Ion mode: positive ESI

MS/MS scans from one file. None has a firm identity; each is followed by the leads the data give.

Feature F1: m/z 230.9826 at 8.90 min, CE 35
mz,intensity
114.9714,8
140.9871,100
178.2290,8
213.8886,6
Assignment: Reads as inorganic or metal-containing ion. (p = 0.80)

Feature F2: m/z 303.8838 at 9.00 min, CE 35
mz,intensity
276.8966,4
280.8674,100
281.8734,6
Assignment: Reads as inorganic or metal-containing ion. (p = 0.80)

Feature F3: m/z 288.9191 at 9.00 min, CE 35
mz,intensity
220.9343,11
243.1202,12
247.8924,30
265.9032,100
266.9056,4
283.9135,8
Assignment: Reads as inorganic or metal-containing ion. (p = 0.80)

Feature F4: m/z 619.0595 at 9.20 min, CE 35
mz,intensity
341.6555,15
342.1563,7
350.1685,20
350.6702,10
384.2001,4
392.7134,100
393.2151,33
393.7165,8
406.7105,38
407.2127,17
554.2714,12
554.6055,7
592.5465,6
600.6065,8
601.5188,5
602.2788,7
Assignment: Reads as inorganic or metal-containing ion. (p = 0.65)

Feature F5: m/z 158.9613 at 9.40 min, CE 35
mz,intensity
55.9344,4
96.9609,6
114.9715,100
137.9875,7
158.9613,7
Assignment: Reads as inorganic or metal-containing ion. (p = 0.80)

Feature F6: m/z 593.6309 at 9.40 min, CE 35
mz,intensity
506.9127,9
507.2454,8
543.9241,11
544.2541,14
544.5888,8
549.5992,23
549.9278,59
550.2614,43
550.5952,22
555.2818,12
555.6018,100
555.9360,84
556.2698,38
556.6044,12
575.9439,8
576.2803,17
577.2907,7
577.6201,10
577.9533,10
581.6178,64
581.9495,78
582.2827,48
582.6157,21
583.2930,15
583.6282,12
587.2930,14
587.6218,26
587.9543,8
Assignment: Reads as inorganic or metal-containing ion. (p = 0.65)

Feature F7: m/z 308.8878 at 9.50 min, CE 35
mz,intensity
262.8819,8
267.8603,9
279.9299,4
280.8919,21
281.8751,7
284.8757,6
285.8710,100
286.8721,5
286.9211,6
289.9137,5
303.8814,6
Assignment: Reads as inorganic or metal-containing ion. (p = 0.65)

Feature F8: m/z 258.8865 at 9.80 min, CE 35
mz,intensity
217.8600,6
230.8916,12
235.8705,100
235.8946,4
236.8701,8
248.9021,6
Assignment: Reads as inorganic or metal-containing ion. (p = 0.80)

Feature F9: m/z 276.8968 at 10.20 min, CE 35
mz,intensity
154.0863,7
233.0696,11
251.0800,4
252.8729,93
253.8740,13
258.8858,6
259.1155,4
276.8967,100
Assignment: Reads as inorganic or metal-containing ion. (p = 0.80)

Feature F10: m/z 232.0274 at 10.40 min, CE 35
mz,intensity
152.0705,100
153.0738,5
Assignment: [M+H]+ of C8H9NO5S: Paracetamol sulfate, CC(=O)Nc1ccc(OS(=O)(=O)O)cc1. Class: Organic sulfuric acids and derivatives. (p = 0.91).
Possible structures for C8H9NO5S [M+H]+ (probability): 91% Paracetamol sulfate, CC(=O)Nc1ccc(OS(=O)(=O)O)cc1; 9% something else
Peak formulas, by exact mass: 152.0705: C8H10NO2+ from *Oc1ccc(NC(C)=O)cc1

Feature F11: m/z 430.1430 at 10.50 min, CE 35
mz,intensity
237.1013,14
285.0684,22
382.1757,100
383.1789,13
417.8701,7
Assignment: Ion C21H24N3O5S+, likely [M+H]+ of C21H23N3O5S; structure open. (p = 0.79).
Possible structures for C21H23N3O5S [M+H]+ (probability): 17% O=C(O)COCCN1CCN(C2=Nc3ccc(O)cc3S(=O)c3ccccc32)CC1 (in silico); 83% something else
Peak formulas, by exact mass: 382.1757: C21H24N3O4+ (loss of OS); 285.0684: C15H13N2O2S+; 237.1013: C15H13N2O+

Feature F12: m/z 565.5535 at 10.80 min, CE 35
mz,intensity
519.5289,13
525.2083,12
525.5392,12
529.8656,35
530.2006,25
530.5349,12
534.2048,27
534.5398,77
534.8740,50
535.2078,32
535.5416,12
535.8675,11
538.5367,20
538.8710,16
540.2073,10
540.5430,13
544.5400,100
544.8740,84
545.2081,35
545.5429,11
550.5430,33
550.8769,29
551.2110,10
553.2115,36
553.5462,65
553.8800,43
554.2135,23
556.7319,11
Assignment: Reads as inorganic or metal-containing ion. (p = 0.65)

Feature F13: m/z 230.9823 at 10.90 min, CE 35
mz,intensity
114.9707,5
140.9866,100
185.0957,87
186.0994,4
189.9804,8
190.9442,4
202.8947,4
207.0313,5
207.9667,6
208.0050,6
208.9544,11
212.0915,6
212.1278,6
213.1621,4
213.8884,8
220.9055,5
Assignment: Reads as inorganic or metal-containing ion. (p = 0.80)

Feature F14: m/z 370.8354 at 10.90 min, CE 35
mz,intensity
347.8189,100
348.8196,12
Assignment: Reads as inorganic or metal-containing ion. (p = 0.80)

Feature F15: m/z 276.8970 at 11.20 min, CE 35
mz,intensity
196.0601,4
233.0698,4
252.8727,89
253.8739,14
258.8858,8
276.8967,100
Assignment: Reads as inorganic or metal-containing ion. (p = 0.80)

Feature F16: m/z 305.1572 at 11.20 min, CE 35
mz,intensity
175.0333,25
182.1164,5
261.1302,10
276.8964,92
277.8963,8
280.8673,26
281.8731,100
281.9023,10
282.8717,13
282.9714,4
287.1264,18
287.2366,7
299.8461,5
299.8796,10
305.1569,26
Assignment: Ion formula probably C12H26NaO7+. Much of the strong signal is not assigned to this ion.

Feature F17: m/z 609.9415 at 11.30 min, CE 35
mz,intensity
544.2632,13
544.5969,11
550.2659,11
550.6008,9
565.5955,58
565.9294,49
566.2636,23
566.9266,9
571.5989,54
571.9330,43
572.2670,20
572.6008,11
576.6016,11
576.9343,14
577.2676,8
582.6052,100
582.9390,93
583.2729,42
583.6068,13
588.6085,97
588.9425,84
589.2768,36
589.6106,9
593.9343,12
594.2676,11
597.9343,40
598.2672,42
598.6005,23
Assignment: Reads as inorganic or metal-containing ion. (p = 0.65)

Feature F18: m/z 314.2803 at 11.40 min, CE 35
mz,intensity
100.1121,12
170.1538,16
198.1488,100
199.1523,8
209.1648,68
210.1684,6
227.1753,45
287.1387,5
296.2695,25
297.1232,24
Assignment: Ion C17H36N3O2+, likely [M+H]+ of C17H35N3O2; structure open. (p = 0.85).
Possible structures for C17H35N3O2 [M+H]+ (probability): 19% CCCCCNC(=O)CCCCC(=O)NCCCCCCN (in silico); 81% something else
Peak formulas, by exact mass: 296.2695: C17H34N3O+ (loss of H2O); 227.1753: C12H23N2O2+ (loss of C5H13N); 198.1488: C11H20NO2+; 170.1538: C10H20NO+; 100.1121: C6H14N+

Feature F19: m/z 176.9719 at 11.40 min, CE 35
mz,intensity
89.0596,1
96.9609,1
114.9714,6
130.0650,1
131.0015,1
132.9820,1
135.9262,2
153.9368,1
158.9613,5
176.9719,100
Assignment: Reads as inorganic or metal-containing ion. (p = 0.80)
